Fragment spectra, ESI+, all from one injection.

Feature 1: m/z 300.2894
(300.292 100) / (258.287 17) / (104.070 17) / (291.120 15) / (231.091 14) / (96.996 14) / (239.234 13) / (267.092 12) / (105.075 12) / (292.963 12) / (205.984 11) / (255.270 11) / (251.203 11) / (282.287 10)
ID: Tentative composition C18H38NO2+. RT = 5.6 min

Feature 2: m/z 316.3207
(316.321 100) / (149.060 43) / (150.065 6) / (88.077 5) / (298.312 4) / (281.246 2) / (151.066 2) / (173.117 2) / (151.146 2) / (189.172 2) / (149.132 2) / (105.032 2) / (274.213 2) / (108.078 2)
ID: Tentative composition C19H42NO2+. A better scan would help confirm this. RT = 5.5 min

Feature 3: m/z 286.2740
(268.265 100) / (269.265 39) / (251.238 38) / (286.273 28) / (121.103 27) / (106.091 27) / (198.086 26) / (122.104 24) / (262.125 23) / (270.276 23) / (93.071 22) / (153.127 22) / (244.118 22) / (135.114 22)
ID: Tentative composition C17H36NO2+. Some main peaks are unassigned, so the spectrum may be mixed. RT = 5.2 min

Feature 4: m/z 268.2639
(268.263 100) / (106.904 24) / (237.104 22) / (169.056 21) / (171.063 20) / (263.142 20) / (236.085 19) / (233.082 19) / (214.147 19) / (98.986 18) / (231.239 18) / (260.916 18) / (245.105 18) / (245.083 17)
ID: Tentative composition C17H34NO+. Another ion of the same compound would help confirm this. Some main peaks are unassigned, so the spectrum may be mixed. RT = 5.2 min

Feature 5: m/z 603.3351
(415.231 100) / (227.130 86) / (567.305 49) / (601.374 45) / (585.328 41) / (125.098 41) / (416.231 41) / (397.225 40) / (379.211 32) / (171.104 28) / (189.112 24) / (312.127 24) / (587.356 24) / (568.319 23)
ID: Ion formula C30H51O12+; adduct and structure open. A better scan would help confirm this. RT = 5.3 min

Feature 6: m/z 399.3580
(296.295 100) (C19H38NO+) / (399.359 30) (C23H47N2O3+ (precursor)) / (297.297 19) / (239.233 3) / (357.148 2) / (298.302 2) / (329.194 2) / (397.240 2) / (166.094 1) / (397.283 1) / (151.077 1) / (356.160 1) / (115.076 1) / (397.224 1)
ID: [M+H]+ of C23H46N2O3; probably pendecamaine, CCCCCCCCCCCCCCCC(=O)NCCC[N+](C)(C)CC(=O)[O-] or a near isomer. Class: Carboxylic acids and derivatives. RT = 5.8 min.
Chance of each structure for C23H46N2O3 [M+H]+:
pendecamaine, CCCCCCCCCCCCCCCC(=O)NCCC[N+](C)(C)CC(=O)[O-], p=0.80
not listed, p=0.20

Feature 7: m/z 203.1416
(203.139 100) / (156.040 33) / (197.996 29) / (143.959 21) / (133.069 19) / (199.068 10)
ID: Tentative composition C12H20NaO+. Another ion of the same compound would help confirm this. RT = 5.3 min

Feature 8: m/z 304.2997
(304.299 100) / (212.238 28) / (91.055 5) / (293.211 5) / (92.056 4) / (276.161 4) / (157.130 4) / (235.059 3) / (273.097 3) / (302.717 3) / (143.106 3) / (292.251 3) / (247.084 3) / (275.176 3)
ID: Ion formula C21H38N+; adduct and structure open. RT = 5.8 min

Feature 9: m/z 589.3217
(401.215 100) (C20H33O8+) / (227.129 69) (C12H19O4+) / (571.312 68) (C29H47O11+) / (383.206 43) (C20H31O7+) / (553.302 43) (C29H45O10+) / (415.235 37) (C21H35O8+) / (171.103 35) (C9H15O3+) / (157.085 30) (C8H13O3+) / (397.219 29) (C21H33O7+) / (587.344 27) / (572.316 24) / (125.101 22) / (384.206 22) / (213.115 22)
ID: Tentative composition C29H49O12+. RT = 5.1 min

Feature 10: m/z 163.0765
(163.076 100) (C10H11O2+ (precursor)) / (105.034 66) (C7H5O+) / (125.985 20) / (128.958 15) / (146.967 13) / (123.045 13) (C7H7O2+)
ID: Tentative composition C10H11O2+. RT = 6.2 min.
Chance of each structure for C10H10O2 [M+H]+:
Allyl benzoate, C=CCOC(=O)c1ccccc1, p=0.35
cyclopropyl benzoate, O=C(OC1CC1)c1ccccc1, p=0.06
prop-1-en-2-yl benzoate, C=C(C)OC(=O)c1ccccc1, p=0.06
not listed, p=0.53

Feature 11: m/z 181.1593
(181.159 100) (C12H21O+ (precursor)) / (163.149 47) (C12H19+) / (135.118 23) (C10H15+) / (93.069 20) (C7H9+) / (178.097 19) / (123.114 17) / (164.151 17) / (137.133 15) (C10H17+) / (111.076 14) / (125.095 12) (C8H13O+) / (148.908 12) / (159.967 12) / (179.070 10) / (131.970 7)
ID: Ion C12H21O+, likely [M+H]+ of C12H20O; structure open. RT = 5.3 min

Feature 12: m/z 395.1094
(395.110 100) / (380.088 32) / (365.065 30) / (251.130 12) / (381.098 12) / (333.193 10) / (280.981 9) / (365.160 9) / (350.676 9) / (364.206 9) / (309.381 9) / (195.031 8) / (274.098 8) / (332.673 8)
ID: Tentative composition C20H20NaO7+. RT = 5.1 min

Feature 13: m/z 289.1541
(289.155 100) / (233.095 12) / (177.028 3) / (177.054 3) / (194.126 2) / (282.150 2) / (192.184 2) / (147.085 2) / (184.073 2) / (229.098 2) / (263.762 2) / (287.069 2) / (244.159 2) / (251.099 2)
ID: Tentative composition C12H27NaO4P+. A better scan would help confirm this. RT = 5.8 min

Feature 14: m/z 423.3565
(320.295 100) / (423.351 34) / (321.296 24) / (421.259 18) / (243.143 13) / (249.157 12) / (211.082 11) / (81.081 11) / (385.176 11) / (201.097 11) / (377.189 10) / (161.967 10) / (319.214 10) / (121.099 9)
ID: Tentative composition C25H47N2O3+. RT = 5.6 min

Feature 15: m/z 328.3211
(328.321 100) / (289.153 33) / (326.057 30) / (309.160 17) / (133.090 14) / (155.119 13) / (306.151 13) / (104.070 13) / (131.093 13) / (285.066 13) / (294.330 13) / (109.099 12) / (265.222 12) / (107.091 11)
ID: Tentative composition C20H42NO2+. Some main peaks are unassigned, so the spectrum may be mixed. RT = 6.2 min

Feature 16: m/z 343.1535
(163.077 100) (C10H11O2+) / (105.033 38) (C7H5O+) / (164.080 10) / (341.265 8) / (106.034 6) / (165.084 5) / (95.087 5) (C7H11+) / (237.034 4) / (90.975 4) / (215.065 4) / (208.132 4) / (322.240 3) / (263.236 3) / (237.098 3)
ID: [M+H]+ of C20H22O5; a weak lead is Di(propylene glycol) dibenzoate, CC(COCC(C)OC(=O)c1ccccc1)OC(=O)c1ccccc1 or something close to it. A better scan would help confirm this. RT = 6.2 min.
Chance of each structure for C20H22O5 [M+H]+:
Di(propylene glycol) dibenzoate, CC(COCC(C)OC(=O)c1ccccc1)OC(=O)c1ccccc1, p=0.44
2-(2-benzoyloxypropoxy)propyl benzoate, CC(COC(=O)c1ccccc1)OCC(C)OC(=O)c1ccccc1, p=0.07
3-(3-benzoyloxypropoxy)propyl benzoate, O=C(OCCCOCCCOC(=O)c1ccccc1)c1ccccc1, p=0.06
not listed, p=0.43

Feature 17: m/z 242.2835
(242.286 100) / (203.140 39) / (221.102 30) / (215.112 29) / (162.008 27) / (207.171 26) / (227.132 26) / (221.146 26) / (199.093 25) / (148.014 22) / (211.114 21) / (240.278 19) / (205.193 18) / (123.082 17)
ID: Tentative composition C16H36N+. A better scan would help confirm this. Some main peaks are unassigned, so the spectrum may be mixed. RT = 5.6 min

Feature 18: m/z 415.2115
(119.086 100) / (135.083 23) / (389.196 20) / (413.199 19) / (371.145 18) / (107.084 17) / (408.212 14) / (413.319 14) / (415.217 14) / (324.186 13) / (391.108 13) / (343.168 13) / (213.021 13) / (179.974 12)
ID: Tentative composition C24H31O6+. RT = 5.3 min

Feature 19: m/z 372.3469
(283.264 100) (C18H35O2+) / (372.347 84) (C22H46NO3+ (precursor)) / (284.268 27) / (95.087 12) (C7H11+) / (107.071 8) (C4H11O3+) / (353.248 5) / (254.091 5) / (295.031 5) / (232.123 5) / (125.133 4) (C9H17+) / (195.136 4) (C12H19O2+) / (310.316 4) / (209.046 4) / (369.711 4)
ID: Tentative composition C22H46NO3+. RT = 6.2 min

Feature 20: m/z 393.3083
(393.308 100) (C21H42N2NaO3+ (precursor)) / (335.304 25) / (290.248 16) / (268.264 12) (C17H34NO+) / (126.052 10) (C4H9NNaO2+) / (291.248 8) / (289.140 7) / (325.144 6) / (97.102 6) (C7H13+) / (254.250 6) (C16H32NO+) / (185.132 6) / (365.056 5) / (157.051 5) / (278.249 5) (C18H32NO+)
ID: [M+Na]+ of C21H42N2O3; a weak lead is Myristamidopropyl betaine, CCCCCCCCCCCCCC(=O)NCCC[N+](C)(C)CC(=O)[O-] or something close to it. RT = 5.2 min.
Chance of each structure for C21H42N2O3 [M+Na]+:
Myristamidopropyl betaine, CCCCCCCCCCCCCC(=O)NCCC[N+](C)(C)CC(=O)[O-], p=0.60
not listed, p=0.40

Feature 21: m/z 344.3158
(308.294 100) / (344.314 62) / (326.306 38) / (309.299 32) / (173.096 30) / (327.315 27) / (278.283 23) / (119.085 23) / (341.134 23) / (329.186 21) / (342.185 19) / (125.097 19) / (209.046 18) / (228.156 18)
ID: Tentative composition C20H42NO3+. RT = 5.4 min

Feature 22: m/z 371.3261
(268.263 100) (C17H34NO+) / (371.329 31) (C21H43N2O3+ (precursor)) / (269.267 19) / (270.271 7) / (369.265 6) / (97.100 6) (C7H13+) / (311.126 5) / (333.189 5) / (102.945 5) / (179.030 5) / (352.706 5) / (220.005 5) / (157.203 5) / (183.963 5)
ID: Tentative composition C21H43N2O3+. A better scan would help confirm this. RT = 5.3 min

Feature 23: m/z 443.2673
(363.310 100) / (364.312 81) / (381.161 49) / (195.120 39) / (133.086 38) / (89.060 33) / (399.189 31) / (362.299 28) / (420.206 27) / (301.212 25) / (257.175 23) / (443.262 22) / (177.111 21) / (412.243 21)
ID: Tentative composition C20H43O8S+. A better scan would help confirm this. Some main peaks are unassigned, so the spectrum may be mixed. RT = 6.0 min

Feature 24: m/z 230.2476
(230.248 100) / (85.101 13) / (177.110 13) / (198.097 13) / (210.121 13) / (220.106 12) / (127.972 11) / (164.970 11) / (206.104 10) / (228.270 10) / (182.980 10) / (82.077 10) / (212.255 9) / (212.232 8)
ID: Tentative composition C14H32NO+. A better scan would help confirm this. RT = 5.5 min

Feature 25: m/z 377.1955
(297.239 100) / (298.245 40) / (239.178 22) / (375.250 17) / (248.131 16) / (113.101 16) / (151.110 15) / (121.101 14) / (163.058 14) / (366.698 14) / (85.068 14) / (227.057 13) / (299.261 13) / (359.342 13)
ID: Tentative composition C16H34NaO6S+. A better scan would help confirm this. RT = 5.9 min

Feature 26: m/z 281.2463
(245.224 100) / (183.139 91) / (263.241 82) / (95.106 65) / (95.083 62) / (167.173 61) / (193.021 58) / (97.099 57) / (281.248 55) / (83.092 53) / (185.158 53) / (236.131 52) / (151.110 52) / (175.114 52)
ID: Tentative composition C18H33O2+. Some main peaks are unassigned, so the spectrum may be mixed. RT = 6.3 min

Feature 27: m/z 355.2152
(107.071 100) (C4H11O3+) / (275.259 15) (C16H35O3+) / (296.296 13) / (187.026 11) (C4H11O6S+) / (355.213 11) (C16H35O6S+ (precursor)) / (276.261 10) / (125.057 10) / (85.100 9) (C6H13+) / (108.075 9) / (332.666 8) / (188.030 8) / (205.040 8) / (208.172 8) / (263.258 8)
ID: [M+H]+ of C16H34O6S; a weak lead is 2-(2-dodecoxyethoxy)ethyl hydrogen sulfate, CCCCCCCCCCCCOCCOCCOS(=O)(=O)O or something close to it. A better scan would help confirm this. RT = 5.9 min.
Chance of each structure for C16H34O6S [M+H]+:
2-(2-dodecoxyethoxy)ethyl hydrogen sulfate, CCCCCCCCCCCCOCCOCCOS(=O)(=O)O, p=0.51
not listed, p=0.49

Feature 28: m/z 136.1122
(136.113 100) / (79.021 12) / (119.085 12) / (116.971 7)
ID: Tentative composition C9H14N+. RT = 5.4 min

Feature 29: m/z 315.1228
(149.060 100) (C9H9O2+) / (150.063 10) / (105.035 10) / (106.085 5) / (151.064 3) / (272.295 2) / (298.308 2) / (193.123 2) / (303.687 2) / (105.923 2) / (302.156 2) / (263.242 2) / (155.143 2) / (107.089 2)
ID: [M+H]+ of C18H18O5, probably Diethylene glycol dibenzoate, O=C(OCCOCCOC(=O)c1ccccc1)c1ccccc1. A better scan would help confirm this. RT = 5.5 min.
Chance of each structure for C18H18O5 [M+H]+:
Diethylene glycol dibenzoate, O=C(OCCOCCOC(=O)c1ccccc1)c1ccccc1, p=0.79
not listed, p=0.21

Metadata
Sample origin: Homo sapiens
Instrument: maXis
Material: hand skin swab
Time: 4 months after first collection (Time2)
Method: maXis Impact, ESI positive
Extract: ethanol-water (1:1)
Dataset: Trace detection 10 volunteers 4 months later Time2
